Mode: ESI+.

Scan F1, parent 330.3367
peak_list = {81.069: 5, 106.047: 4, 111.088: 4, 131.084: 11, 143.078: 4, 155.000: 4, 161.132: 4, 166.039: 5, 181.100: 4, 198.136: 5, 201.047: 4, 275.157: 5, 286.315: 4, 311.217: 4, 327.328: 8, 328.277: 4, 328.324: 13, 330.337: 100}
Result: Ion formula probably C20H44NO2+. Observed at 350 s.

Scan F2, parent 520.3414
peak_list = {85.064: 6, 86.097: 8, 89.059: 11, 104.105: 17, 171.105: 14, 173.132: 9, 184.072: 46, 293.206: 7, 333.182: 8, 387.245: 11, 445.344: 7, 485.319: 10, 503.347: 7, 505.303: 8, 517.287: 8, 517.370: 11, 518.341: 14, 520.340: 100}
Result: Composition C26H51NO7P+; not identified further. This scan alone may not settle the call. Observed at 351 s.

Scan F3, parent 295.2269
peak_list = {93.070: (18, "C7H9+"), 99.078: 14, 113.098: 15, 121.101: (15, "C9H13+"), 135.116: (19, "C10H15+"), 138.103: 8, 147.117: (18, "C11H15+"), 149.136: 11, 163.146: 9, 179.145: 93, 180.145: 10, 193.158: (17, "C13H21O+"), 235.169: (10, "C15H23O2+"), 238.112: 9, 277.215: (100, "C18H29O2+"), 278.216: 20, 288.166: 9, 295.228: (17, "C18H31O3+ precursor")}
Result: Tentatively the lipid FA 18:3;O (C18H30O3, [M+H]+). Observed at 351 s.

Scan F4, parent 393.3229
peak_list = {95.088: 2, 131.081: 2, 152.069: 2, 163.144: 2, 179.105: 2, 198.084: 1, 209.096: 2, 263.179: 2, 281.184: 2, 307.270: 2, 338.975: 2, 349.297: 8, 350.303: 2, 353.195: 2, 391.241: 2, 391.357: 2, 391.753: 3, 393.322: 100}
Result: Low-mass fragments fit 131.081 C5H11N2O2+. Observed at 352 s.

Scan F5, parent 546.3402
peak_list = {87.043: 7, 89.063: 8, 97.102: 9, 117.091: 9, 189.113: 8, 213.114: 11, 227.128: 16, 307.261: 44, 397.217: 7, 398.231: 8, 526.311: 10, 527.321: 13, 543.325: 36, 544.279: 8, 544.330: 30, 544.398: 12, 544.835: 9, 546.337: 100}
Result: Low-mass fragments fit 117.091 C6H13O2+, 97.102 C7H13+, 87.043 C4H7O2+. Observed at 352 s.

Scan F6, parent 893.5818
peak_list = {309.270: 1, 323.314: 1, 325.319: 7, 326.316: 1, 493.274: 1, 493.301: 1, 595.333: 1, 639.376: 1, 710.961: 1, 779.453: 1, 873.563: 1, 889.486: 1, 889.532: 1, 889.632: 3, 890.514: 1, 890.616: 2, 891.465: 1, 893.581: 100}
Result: No confident match or formula. Observed at 354 s.

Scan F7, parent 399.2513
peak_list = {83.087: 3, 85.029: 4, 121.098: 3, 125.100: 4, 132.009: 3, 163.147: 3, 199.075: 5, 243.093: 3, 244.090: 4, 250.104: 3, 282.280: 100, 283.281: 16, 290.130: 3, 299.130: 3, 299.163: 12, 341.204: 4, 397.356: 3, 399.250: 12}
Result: Ion formula probably C18H40O7P+. Some main peaks are unassigned, so the spectrum may be mixed. Observed at 354 s.

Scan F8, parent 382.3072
peak_list = {95.083: 5, 125.095: 4, 127.050: (31, "C5H7N2O2+"), 134.108: 4, 137.103: 4, 143.819: 4, 144.044: 4, 144.076: (100, "C5H10N3O2+"), 145.077: 6, 159.129: 6, 217.175: 4, 246.138: 4, 282.277: 10, 341.214: 20, 359.222: 17, 360.223: 5, 367.332: 5, 382.306: (63, "C21H40N3O3+ precursor")}
Result: Ion formula probably C21H40N3O3+. This scan alone may not settle the call. Observed at 357 s.

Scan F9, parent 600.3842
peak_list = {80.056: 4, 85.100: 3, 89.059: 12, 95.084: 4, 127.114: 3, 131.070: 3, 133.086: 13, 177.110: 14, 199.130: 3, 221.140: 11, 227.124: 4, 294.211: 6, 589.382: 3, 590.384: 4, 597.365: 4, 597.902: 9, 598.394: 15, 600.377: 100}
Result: Low-mass fragments fit 133.086 C6H13O3+, 131.070 C6H11O3+, 89.059 C4H9O2+. Observed at 357 s.

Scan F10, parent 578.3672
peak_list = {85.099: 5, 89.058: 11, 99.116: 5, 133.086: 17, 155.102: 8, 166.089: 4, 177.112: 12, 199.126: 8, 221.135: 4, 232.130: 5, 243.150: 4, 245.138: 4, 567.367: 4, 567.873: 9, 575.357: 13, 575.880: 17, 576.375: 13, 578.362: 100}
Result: Low-mass fragments fit 133.086 C6H13O3+. Observed at 357 s.

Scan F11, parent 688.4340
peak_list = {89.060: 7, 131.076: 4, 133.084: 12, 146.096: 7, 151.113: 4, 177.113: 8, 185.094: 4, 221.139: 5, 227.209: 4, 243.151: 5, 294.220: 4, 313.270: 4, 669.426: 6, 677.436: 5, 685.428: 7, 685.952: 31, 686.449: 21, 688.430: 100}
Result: Low-mass fragments fit 146.096 C10H12N+, 89.060 C4H9O2+. Observed at 358 s.

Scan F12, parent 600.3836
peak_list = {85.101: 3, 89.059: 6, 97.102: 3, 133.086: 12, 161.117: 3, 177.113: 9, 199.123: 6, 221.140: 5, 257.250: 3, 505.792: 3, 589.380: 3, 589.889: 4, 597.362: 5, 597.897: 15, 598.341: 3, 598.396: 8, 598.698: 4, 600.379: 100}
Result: Low-mass fragments fit 133.086 C6H13O3+, 89.059 C4H9O2+, 85.101 C6H13+. Observed at 358 s.

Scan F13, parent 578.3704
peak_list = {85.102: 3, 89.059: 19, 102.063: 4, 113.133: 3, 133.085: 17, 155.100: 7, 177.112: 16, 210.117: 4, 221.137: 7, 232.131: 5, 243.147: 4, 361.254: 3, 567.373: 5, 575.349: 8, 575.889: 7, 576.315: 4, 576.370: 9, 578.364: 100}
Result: Low-mass fragments fit 89.059 C4H9O2+. Observed at 358 s.

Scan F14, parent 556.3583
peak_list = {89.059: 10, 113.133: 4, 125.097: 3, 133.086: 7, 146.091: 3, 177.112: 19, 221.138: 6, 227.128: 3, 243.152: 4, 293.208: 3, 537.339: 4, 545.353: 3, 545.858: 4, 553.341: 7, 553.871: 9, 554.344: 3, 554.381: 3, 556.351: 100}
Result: Low-mass fragments fit 146.091 C5H12N3O2+, 133.086 C6H13O3+, 113.133 C8H17+. Observed at 359 s.

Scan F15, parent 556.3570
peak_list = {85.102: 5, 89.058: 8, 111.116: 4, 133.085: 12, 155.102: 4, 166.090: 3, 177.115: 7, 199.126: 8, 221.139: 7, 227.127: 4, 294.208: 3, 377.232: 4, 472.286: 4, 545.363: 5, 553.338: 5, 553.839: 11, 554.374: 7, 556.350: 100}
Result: No annotation. Observed at 359 s.

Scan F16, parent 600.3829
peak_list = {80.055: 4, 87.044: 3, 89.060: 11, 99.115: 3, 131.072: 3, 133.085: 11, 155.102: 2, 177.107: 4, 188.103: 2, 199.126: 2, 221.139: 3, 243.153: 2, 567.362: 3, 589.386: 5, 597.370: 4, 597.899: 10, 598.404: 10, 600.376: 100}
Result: Low-mass fragments fit 89.060 C4H9O2+, 87.044 C4H7O2+. Observed at 359 s.

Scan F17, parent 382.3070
peak_list = {91.055: 7, 95.084: 5, 126.062: 7, 127.050: (52, "C5H7N2O2+"), 131.084: 9, 144.077: 100, 145.079: 4, 159.010: 5, 171.012: 5, 287.147: 4, 334.793: 4, 341.215: 17, 344.265: 5, 350.318: 4, 359.181: 4, 359.227: 12, 366.279: 5, 382.305: (55, "C21H40N3O3+ precursor")}
Result: Ion formula probably C21H40N3O3+. This scan alone may not settle the call. Observed at 359 s.

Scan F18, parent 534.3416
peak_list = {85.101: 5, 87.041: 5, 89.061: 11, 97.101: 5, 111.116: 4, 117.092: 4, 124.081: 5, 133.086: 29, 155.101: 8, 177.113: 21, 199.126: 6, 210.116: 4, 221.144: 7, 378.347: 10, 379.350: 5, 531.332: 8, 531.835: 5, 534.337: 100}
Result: Low-mass fragments fit 133.086 C6H13O3+, 111.116 C8H15+, 97.101 C7H13+, 85.101 C6H13+. Observed at 360 s.

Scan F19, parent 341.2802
peak_list = {85.101: 3, 113.070: 4, 114.054: (29, "C5H8NO2+"), 131.081: (100, "C5H11N2O2+"), 132.084: 5, 175.107: 2, 185.027: 2, 323.269: 3, 324.261: 3, 339.252: 4, 339.297: 3, 341.280: (53, "C19H37N2O3+ precursor")}
Result: C19H37N2O3+; most likely C19H36N2O3 as [M+H]+. No structure assigned. Observed at 360 s.
Chance of each structure for C19H36N2O3 [M+H]+: CCCCCCCCCCCCCC(=O)NCCN1CCOC1=O (in silico), p=16%; not listed, p=84%

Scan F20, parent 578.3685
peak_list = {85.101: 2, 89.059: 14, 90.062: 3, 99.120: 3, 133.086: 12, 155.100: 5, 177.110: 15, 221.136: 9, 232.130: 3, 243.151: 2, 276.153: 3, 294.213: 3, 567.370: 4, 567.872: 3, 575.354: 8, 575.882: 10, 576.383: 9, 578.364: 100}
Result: Low-mass fragments fit 133.086 C6H13O3+, 89.059 C4H9O2+, 85.101 C6H13+. Observed at 360 s.

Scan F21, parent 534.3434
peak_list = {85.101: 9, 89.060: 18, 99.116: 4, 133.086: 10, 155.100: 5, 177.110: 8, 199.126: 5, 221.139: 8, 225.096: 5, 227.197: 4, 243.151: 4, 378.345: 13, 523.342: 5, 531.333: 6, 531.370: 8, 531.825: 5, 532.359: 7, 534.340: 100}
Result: Low-mass fragments fit 133.086 C6H13O3+, 99.116 C7H15+, 89.060 C4H9O2+, 85.101 C6H13+. Observed at 361 s.

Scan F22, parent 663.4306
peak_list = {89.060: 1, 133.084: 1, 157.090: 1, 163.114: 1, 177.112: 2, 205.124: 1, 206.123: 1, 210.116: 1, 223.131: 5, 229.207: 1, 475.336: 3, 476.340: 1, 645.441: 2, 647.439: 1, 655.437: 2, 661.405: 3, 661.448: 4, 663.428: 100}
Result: Composition C32H64NaO12+; not identified further. This ion alone may not settle the call. Observed at 364 s.

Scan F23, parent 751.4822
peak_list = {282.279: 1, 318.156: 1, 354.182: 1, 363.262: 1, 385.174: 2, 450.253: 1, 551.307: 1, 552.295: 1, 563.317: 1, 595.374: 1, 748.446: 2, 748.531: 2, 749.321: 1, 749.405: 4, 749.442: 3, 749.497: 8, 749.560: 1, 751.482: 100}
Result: Ion formula probably C36H72NaO14+. This scan alone may not settle the call. Observed at 365 s.

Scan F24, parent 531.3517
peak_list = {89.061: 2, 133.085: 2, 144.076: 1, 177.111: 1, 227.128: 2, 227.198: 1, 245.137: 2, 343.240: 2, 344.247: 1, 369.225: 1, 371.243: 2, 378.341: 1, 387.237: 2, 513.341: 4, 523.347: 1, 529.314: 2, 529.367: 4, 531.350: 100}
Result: Mass differences fit H2O to 513.341. Low-mass fragments fit 144.076 C5H10N3O2+. Observed at 365 s.

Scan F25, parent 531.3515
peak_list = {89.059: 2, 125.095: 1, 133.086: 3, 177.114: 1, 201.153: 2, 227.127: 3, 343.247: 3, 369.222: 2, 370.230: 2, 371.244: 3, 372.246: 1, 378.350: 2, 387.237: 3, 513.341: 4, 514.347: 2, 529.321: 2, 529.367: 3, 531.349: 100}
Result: Ion formula probably C26H52NaO9+. This ion alone may not settle the call. Observed at 366 s.
